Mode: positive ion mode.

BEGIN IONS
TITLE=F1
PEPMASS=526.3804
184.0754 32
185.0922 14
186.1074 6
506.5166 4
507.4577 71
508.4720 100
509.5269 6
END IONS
Tentative composition C26H55NO7P+. The selected precursor is its M+2 isotope peak. Retention 9.4 min.

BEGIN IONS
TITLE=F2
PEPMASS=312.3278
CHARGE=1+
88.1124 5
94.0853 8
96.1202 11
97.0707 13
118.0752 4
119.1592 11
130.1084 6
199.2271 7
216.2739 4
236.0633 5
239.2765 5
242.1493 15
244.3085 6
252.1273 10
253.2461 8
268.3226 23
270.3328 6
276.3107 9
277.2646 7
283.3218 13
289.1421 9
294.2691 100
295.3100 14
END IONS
Tentative composition C20H42NO+. Some main peaks are unassigned, so the spectrum may be mixed. Retention 9.5 min.

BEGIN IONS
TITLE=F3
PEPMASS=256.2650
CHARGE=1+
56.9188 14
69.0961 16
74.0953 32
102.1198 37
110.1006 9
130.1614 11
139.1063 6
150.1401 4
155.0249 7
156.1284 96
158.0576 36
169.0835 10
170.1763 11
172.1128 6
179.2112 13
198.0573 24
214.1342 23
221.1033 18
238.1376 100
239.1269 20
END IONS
Tentative composition C16H34NO+. A better scan would help confirm this. Some main peaks are unassigned, so the spectrum may be mixed. Retention 9.5 min.

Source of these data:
Sample origin: Homo sapiens
MS platform: LTQ Orbitrap Velos
Run details: strain: HEK293T; material: cells; time: 48 h; treatment: viral protein NSP7 plasmid
Study: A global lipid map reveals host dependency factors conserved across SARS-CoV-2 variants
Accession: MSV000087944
